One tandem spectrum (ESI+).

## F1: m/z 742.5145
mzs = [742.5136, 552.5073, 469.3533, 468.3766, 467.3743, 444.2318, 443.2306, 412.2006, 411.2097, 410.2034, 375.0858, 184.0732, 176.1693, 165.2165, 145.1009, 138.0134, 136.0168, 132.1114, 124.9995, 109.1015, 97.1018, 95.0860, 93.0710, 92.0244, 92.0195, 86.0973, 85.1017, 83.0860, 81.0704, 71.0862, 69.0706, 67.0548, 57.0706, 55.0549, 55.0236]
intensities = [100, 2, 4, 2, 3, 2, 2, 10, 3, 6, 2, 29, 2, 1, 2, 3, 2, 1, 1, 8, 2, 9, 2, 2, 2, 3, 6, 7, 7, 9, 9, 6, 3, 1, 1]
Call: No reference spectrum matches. No confident formula. Low-mass fragments fit 109.1015 C8H13+, 97.1018 C7H13+, 95.0860 C7H11+, 92.0244 C4H2N3+, 86.0973 C5H12N+, 85.1017 C6H13+, 83.0860 C6H11+, 81.0704 C6H9+, 71.0862 C5H11+, 69.0706 C5H9+, 67.0548 C5H7+, 57.0706 C4H9+. Eluted at 16.1 min.

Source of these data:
Source: Homo sapiens
Acquired on: Q-Exactive MS
Study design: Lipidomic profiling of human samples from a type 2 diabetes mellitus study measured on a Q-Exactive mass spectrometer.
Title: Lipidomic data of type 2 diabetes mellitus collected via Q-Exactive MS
Keywords: metabolomics
Accession: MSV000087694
